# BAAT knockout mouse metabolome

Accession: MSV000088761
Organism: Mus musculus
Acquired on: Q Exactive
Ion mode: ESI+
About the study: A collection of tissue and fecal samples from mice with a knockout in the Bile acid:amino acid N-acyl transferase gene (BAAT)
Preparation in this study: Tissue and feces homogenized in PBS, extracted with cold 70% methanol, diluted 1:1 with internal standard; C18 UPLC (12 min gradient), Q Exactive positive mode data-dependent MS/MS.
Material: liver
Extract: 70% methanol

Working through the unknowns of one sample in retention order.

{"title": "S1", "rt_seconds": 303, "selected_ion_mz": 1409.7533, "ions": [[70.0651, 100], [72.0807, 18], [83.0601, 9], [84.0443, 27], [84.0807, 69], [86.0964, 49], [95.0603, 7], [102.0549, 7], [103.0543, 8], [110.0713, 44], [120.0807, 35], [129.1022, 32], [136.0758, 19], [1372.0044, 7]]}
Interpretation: Low-mass fragments fit 136.0758 C8H10NO+, 110.0713 C5H8N3+, 103.0543 C8H7+, 102.0549 C4H8NO2+, 95.0603 C5H7N2+, 86.0964 C5H12N+, 84.0807 C5H10N+, 84.0443 C4H6NO+, 83.0601 C4H7N2+, 72.0807 C4H10N+, 70.0651 C4H8N+. No formula scored well. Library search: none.

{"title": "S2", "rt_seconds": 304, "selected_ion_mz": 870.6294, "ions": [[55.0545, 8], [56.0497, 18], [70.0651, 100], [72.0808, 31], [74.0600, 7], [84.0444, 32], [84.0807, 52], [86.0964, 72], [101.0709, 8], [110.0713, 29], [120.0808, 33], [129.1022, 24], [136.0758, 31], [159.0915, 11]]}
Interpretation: Low-mass fragments fit 159.0915 C10H11N2+, 136.0758 C8H10NO+, 110.0713 C5H8N3+, 101.0709 C4H9N2O+, 86.0964 C5H12N+, 84.0807 C5H10N+, 84.0444 C4H6NO+, 74.0600 C3H8NO+, 72.0808 C4H10N+, 70.0651 C4H8N+, 56.0497 C3H6N+, 55.0545 C4H7+. No formula scored well. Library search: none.

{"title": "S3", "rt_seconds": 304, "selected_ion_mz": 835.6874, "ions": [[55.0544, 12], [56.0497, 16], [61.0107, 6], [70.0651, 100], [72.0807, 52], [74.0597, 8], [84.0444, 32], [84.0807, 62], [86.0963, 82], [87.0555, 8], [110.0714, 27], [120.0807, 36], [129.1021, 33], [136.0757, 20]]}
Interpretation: Low-mass fragments fit 136.0757 C8H10NO+, 110.0714 C5H8N3+, 87.0555 C3H7N2O+, 86.0963 C5H12N+, 84.0807 C5H10N+, 84.0444 C4H6NO+, 74.0597 C3H8NO+, 72.0807 C4H10N+, 70.0651 C4H8N+, 56.0497 C3H6N+, 55.0544 C4H7+. No formula scored well. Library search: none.

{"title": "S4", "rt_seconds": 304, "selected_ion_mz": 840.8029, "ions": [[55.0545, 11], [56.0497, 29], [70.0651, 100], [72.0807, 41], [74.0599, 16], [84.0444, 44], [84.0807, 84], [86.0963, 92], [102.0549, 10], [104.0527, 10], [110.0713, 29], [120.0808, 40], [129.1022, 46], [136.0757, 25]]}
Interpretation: Low-mass fragments fit 136.0757 C8H10NO+, 110.0713 C5H8N3+, 102.0549 C4H8NO2+, 86.0963 C5H12N+, 84.0807 C5H10N+, 84.0444 C4H6NO+, 74.0599 C3H8NO+, 72.0807 C4H10N+, 70.0651 C4H8N+, 56.0497 C3H6N+, 55.0545 C4H7+. No formula scored well. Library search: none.

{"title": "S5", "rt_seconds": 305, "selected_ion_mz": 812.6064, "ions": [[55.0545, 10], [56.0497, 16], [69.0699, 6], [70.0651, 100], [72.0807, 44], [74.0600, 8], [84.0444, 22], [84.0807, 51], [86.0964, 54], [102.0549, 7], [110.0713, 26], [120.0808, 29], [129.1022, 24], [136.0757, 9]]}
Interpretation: Low-mass fragments fit 136.0757 C8H10NO+, 110.0713 C5H8N3+, 102.0549 C4H8NO2+, 86.0964 C5H12N+, 84.0807 C5H10N+, 84.0444 C4H6NO+, 74.0600 C3H8NO+, 72.0807 C4H10N+, 70.0651 C4H8N+, 69.0699 C5H9+, 56.0497 C3H6N+, 55.0545 C4H7+. No formula scored well. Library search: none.

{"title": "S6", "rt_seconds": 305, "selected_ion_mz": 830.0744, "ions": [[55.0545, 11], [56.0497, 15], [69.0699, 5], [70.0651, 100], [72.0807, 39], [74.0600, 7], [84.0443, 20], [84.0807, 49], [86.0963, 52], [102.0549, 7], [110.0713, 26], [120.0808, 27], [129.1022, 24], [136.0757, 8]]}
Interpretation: Low-mass fragments fit 136.0757 C8H10NO+, 110.0713 C5H8N3+, 102.0549 C4H8NO2+, 86.0963 C5H12N+, 84.0807 C5H10N+, 84.0443 C4H6NO+, 74.0600 C3H8NO+, 72.0807 C4H10N+, 70.0651 C4H8N+, 69.0699 C5H9+, 56.0497 C3H6N+, 55.0545 C4H7+. No formula scored well. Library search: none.

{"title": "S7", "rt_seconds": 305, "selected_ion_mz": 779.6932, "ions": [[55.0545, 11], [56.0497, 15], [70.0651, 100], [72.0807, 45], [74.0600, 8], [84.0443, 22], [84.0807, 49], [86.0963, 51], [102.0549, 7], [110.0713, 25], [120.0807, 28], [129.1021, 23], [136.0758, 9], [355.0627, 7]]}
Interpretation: Low-mass fragments fit 136.0758 C8H10NO+, 110.0713 C5H8N3+, 102.0549 C4H8NO2+, 86.0963 C5H12N+, 84.0807 C5H10N+, 84.0443 C4H6NO+, 74.0600 C3H8NO+, 72.0807 C4H10N+, 70.0651 C4H8N+, 56.0497 C3H6N+, 55.0545 C4H7+. No formula scored well. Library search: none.

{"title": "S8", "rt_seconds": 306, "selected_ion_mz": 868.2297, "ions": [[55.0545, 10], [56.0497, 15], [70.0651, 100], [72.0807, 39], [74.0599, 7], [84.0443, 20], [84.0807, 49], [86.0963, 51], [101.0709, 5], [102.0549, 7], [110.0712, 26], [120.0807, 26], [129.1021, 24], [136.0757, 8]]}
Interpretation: Low-mass fragments fit 136.0757 C8H10NO+, 110.0712 C5H8N3+, 102.0549 C4H8NO2+, 101.0709 C4H9N2O+, 86.0963 C5H12N+, 84.0807 C5H10N+, 84.0443 C4H6NO+, 74.0599 C3H8NO+, 72.0807 C4H10N+, 70.0651 C4H8N+, 56.0497 C3H6N+, 55.0545 C4H7+. No formula scored well. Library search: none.

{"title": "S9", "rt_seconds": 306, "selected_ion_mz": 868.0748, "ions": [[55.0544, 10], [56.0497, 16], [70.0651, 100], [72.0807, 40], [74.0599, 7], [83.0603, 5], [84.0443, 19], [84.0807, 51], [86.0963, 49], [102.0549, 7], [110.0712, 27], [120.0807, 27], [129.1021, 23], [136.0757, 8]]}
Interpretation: Low-mass fragments fit 136.0757 C8H10NO+, 110.0712 C5H8N3+, 102.0549 C4H8NO2+, 86.0963 C5H12N+, 84.0807 C5H10N+, 84.0443 C4H6NO+, 83.0603 C4H7N2+, 74.0599 C3H8NO+, 72.0807 C4H10N+, 70.0651 C4H8N+, 56.0497 C3H6N+, 55.0544 C4H7+. No formula scored well. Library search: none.

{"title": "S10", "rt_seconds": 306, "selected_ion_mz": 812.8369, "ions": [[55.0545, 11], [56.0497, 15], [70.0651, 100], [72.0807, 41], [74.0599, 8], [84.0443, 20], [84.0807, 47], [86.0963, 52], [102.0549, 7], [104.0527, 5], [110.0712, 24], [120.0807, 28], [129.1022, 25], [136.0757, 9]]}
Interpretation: Low-mass fragments fit 136.0757 C8H10NO+, 110.0712 C5H8N3+, 102.0549 C4H8NO2+, 86.0963 C5H12N+, 84.0807 C5H10N+, 84.0443 C4H6NO+, 74.0599 C3H8NO+, 72.0807 C4H10N+, 70.0651 C4H8N+, 56.0497 C3H6N+, 55.0545 C4H7+. No formula scored well. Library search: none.

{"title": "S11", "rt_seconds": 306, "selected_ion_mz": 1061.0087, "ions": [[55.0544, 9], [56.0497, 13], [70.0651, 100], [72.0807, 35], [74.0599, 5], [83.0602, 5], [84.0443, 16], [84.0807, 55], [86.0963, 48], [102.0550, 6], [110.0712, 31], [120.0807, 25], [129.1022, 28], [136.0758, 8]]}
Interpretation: Low-mass fragments fit 136.0758 C8H10NO+, 110.0712 C5H8N3+, 102.0550 C4H8NO2+, 86.0963 C5H12N+, 84.0807 C5H10N+, 84.0443 C4H6NO+, 83.0602 C4H7N2+, 74.0599 C3H8NO+, 72.0807 C4H10N+, 70.0651 C4H8N+, 56.0497 C3H6N+, 55.0544 C4H7+. No formula scored well. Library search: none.

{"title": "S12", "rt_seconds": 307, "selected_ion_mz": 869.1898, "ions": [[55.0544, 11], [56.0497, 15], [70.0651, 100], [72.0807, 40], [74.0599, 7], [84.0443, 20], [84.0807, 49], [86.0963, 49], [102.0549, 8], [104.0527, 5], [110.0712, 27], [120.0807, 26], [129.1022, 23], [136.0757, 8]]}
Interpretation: Low-mass fragments fit 136.0757 C8H10NO+, 110.0712 C5H8N3+, 102.0549 C4H8NO2+, 86.0963 C5H12N+, 84.0807 C5H10N+, 84.0443 C4H6NO+, 74.0599 C3H8NO+, 72.0807 C4H10N+, 70.0651 C4H8N+, 56.0497 C3H6N+, 55.0544 C4H7+. No formula scored well. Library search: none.

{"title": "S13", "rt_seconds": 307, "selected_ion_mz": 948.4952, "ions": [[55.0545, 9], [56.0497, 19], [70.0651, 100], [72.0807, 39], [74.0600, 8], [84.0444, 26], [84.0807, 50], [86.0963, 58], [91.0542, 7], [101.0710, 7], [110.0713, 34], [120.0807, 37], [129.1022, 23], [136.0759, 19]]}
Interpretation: Low-mass fragments fit 136.0759 C8H10NO+, 110.0713 C5H8N3+, 101.0710 C4H9N2O+, 91.0542 C7H7+, 86.0963 C5H12N+, 84.0807 C5H10N+, 84.0444 C4H6NO+, 74.0600 C3H8NO+, 72.0807 C4H10N+, 70.0651 C4H8N+, 56.0497 C3H6N+, 55.0545 C4H7+. No formula scored well. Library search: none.

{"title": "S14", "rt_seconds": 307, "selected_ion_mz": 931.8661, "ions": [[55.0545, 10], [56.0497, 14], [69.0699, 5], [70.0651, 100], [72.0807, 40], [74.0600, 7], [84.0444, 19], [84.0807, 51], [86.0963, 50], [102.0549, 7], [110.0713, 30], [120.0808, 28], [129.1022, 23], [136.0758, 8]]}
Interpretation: Low-mass fragments fit 136.0758 C8H10NO+, 110.0713 C5H8N3+, 102.0549 C4H8NO2+, 86.0963 C5H12N+, 84.0807 C5H10N+, 84.0444 C4H6NO+, 74.0600 C3H8NO+, 72.0807 C4H10N+, 70.0651 C4H8N+, 69.0699 C5H9+, 56.0497 C3H6N+, 55.0545 C4H7+. No formula scored well. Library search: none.

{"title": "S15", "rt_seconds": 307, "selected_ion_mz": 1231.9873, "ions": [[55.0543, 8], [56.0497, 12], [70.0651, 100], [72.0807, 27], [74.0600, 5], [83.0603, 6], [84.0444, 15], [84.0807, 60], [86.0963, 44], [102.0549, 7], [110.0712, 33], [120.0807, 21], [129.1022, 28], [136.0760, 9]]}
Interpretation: Low-mass fragments fit 136.0760 C8H10NO+, 110.0712 C5H8N3+, 102.0549 C4H8NO2+, 86.0963 C5H12N+, 84.0807 C5H10N+, 84.0444 C4H6NO+, 83.0603 C4H7N2+, 72.0807 C4H10N+, 70.0651 C4H8N+, 56.0497 C3H6N+, 55.0543 C4H7+. No formula scored well. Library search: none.

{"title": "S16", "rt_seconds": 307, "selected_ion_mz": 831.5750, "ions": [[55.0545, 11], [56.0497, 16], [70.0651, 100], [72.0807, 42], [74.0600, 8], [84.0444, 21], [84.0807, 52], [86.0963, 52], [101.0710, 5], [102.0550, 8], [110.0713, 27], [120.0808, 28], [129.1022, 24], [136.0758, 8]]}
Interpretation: Low-mass fragments fit 136.0758 C8H10NO+, 110.0713 C5H8N3+, 102.0550 C4H8NO2+, 101.0710 C4H9N2O+, 86.0963 C5H12N+, 84.0807 C5H10N+, 84.0444 C4H6NO+, 74.0600 C3H8NO+, 72.0807 C4H10N+, 70.0651 C4H8N+, 56.0497 C3H6N+, 55.0545 C4H7+. No formula scored well. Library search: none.

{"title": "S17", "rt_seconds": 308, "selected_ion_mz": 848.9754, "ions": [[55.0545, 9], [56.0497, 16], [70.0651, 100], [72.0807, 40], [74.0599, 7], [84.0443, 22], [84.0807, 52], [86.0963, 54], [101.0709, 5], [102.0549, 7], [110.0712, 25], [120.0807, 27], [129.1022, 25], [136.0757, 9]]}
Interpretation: Low-mass fragments fit 136.0757 C8H10NO+, 110.0712 C5H8N3+, 102.0549 C4H8NO2+, 101.0709 C4H9N2O+, 86.0963 C5H12N+, 84.0807 C5H10N+, 84.0443 C4H6NO+, 74.0599 C3H8NO+, 72.0807 C4H10N+, 70.0651 C4H8N+, 56.0497 C3H6N+, 55.0545 C4H7+. No formula scored well. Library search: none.

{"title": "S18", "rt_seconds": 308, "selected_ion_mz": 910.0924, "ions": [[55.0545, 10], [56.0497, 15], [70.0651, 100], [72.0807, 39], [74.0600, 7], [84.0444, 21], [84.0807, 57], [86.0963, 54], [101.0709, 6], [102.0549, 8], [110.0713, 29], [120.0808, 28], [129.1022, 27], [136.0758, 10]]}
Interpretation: Low-mass fragments fit 136.0758 C8H10NO+, 110.0713 C5H8N3+, 102.0549 C4H8NO2+, 101.0709 C4H9N2O+, 86.0963 C5H12N+, 84.0807 C5H10N+, 84.0444 C4H6NO+, 74.0600 C3H8NO+, 72.0807 C4H10N+, 70.0651 C4H8N+, 56.0497 C3H6N+, 55.0545 C4H7+. No formula scored well. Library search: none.

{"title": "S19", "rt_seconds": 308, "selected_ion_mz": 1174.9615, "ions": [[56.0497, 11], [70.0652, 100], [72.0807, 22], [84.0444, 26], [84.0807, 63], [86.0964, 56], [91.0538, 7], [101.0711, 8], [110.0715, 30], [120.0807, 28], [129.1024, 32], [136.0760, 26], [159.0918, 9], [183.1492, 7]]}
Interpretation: Low-mass fragments fit 159.0918 C10H11N2+, 136.0760 C8H10NO+, 110.0715 C5H8N3+, 101.0711 C4H9N2O+, 91.0538 C7H7+, 86.0964 C5H12N+, 84.0807 C5H10N+, 84.0444 C4H6NO+, 72.0807 C4H10N+, 70.0652 C4H8N+, 56.0497 C3H6N+. No formula scored well. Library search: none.

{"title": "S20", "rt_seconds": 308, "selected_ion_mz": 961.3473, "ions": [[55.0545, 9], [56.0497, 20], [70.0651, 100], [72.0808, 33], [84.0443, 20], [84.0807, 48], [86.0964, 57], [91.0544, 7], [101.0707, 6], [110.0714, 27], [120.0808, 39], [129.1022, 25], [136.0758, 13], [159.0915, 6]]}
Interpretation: Low-mass fragments fit 159.0915 C10H11N2+, 136.0758 C8H10NO+, 110.0714 C5H8N3+, 101.0707 C4H9N2O+, 91.0544 C7H7+, 86.0964 C5H12N+, 84.0807 C5H10N+, 84.0443 C4H6NO+, 72.0808 C4H10N+, 70.0651 C4H8N+, 56.0497 C3H6N+, 55.0545 C4H7+. No formula scored well. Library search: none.

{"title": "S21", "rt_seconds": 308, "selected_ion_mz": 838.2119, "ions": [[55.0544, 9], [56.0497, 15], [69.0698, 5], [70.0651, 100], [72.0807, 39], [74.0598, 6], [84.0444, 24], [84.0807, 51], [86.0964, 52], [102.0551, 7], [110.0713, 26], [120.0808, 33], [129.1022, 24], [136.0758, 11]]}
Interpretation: Low-mass fragments fit 136.0758 C8H10NO+, 110.0713 C5H8N3+, 102.0551 C4H8NO2+, 86.0964 C5H12N+, 84.0807 C5H10N+, 84.0444 C4H6NO+, 74.0598 C3H8NO+, 72.0807 C4H10N+, 70.0651 C4H8N+, 69.0698 C5H9+, 56.0497 C3H6N+, 55.0544 C4H7+. No formula scored well. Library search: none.

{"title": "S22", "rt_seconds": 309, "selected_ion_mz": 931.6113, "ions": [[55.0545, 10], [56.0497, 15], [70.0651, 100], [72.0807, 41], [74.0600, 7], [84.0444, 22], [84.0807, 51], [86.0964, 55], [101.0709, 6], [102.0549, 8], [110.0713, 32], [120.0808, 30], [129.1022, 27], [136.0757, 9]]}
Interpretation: Low-mass fragments fit 136.0757 C8H10NO+, 110.0713 C5H8N3+, 102.0549 C4H8NO2+, 101.0709 C4H9N2O+, 86.0964 C5H12N+, 84.0807 C5H10N+, 84.0444 C4H6NO+, 74.0600 C3H8NO+, 72.0807 C4H10N+, 70.0651 C4H8N+, 56.0497 C3H6N+, 55.0545 C4H7+. No formula scored well. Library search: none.

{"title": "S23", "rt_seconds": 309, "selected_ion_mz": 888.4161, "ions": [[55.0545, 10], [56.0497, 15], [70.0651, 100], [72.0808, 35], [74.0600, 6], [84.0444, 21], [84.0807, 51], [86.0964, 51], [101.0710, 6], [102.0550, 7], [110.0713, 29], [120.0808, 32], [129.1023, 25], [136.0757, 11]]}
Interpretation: Low-mass fragments fit 136.0757 C8H10NO+, 110.0713 C5H8N3+, 102.0550 C4H8NO2+, 101.0710 C4H9N2O+, 86.0964 C5H12N+, 84.0807 C5H10N+, 84.0444 C4H6NO+, 74.0600 C3H8NO+, 72.0808 C4H10N+, 70.0651 C4H8N+, 56.0497 C3H6N+, 55.0545 C4H7+. No formula scored well. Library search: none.

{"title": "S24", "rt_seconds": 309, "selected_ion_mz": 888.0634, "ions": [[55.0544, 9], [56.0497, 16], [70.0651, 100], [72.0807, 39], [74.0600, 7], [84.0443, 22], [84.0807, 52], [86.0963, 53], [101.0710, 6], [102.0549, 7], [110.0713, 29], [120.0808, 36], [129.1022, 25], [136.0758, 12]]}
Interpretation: Low-mass fragments fit 136.0758 C8H10NO+, 110.0713 C5H8N3+, 102.0549 C4H8NO2+, 101.0710 C4H9N2O+, 86.0963 C5H12N+, 84.0807 C5H10N+, 84.0443 C4H6NO+, 74.0600 C3H8NO+, 72.0807 C4H10N+, 70.0651 C4H8N+, 56.0497 C3H6N+, 55.0544 C4H7+. No formula scored well. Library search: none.

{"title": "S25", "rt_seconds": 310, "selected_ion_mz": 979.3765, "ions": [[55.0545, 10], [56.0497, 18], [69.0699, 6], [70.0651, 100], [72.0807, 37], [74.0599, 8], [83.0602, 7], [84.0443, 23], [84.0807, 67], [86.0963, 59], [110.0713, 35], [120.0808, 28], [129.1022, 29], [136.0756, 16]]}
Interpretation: Low-mass fragments fit 136.0756 C8H10NO+, 110.0713 C5H8N3+, 86.0963 C5H12N+, 84.0807 C5H10N+, 84.0443 C4H6NO+, 83.0602 C4H7N2+, 74.0599 C3H8NO+, 72.0807 C4H10N+, 70.0651 C4H8N+, 69.0699 C5H9+, 56.0497 C3H6N+, 55.0545 C4H7+. No formula scored well. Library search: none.

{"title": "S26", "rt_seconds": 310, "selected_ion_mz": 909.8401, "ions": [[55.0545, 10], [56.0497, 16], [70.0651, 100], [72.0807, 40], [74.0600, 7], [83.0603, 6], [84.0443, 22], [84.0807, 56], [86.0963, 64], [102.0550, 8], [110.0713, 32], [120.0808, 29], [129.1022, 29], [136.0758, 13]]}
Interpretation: Low-mass fragments fit 136.0758 C8H10NO+, 110.0713 C5H8N3+, 102.0550 C4H8NO2+, 86.0963 C5H12N+, 84.0807 C5H10N+, 84.0443 C4H6NO+, 83.0603 C4H7N2+, 74.0600 C3H8NO+, 72.0807 C4H10N+, 70.0651 C4H8N+, 56.0497 C3H6N+, 55.0545 C4H7+. No formula scored well. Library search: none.

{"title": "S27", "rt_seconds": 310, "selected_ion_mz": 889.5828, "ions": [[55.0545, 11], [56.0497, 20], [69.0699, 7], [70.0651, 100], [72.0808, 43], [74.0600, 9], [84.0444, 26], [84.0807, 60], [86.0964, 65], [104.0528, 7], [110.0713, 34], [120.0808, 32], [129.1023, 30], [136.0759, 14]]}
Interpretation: Low-mass fragments fit 136.0759 C8H10NO+, 110.0713 C5H8N3+, 86.0964 C5H12N+, 84.0807 C5H10N+, 84.0444 C4H6NO+, 74.0600 C3H8NO+, 72.0808 C4H10N+, 70.0651 C4H8N+, 69.0699 C5H9+, 56.0497 C3H6N+, 55.0545 C4H7+. No formula scored well. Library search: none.

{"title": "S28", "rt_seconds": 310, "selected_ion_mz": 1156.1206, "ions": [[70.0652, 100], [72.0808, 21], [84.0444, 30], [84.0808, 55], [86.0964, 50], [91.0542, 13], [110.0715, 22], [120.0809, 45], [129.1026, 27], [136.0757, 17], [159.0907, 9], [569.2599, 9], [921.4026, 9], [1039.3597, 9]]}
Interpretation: Low-mass fragments fit 136.0757 C8H10NO+, 110.0715 C5H8N3+, 91.0542 C7H7+, 86.0964 C5H12N+, 84.0808 C5H10N+, 84.0444 C4H6NO+, 72.0808 C4H10N+, 70.0652 C4H8N+. No formula scored well. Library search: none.

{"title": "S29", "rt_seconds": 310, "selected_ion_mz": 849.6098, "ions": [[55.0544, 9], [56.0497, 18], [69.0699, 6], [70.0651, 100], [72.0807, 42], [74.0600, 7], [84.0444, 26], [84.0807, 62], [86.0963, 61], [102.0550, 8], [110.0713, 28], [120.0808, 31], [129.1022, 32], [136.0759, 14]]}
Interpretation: Low-mass fragments fit 136.0759 C8H10NO+, 110.0713 C5H8N3+, 102.0550 C4H8NO2+, 86.0963 C5H12N+, 84.0807 C5H10N+, 84.0444 C4H6NO+, 74.0600 C3H8NO+, 72.0807 C4H10N+, 70.0651 C4H8N+, 69.0699 C5H9+, 56.0497 C3H6N+, 55.0544 C4H7+. No formula scored well. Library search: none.
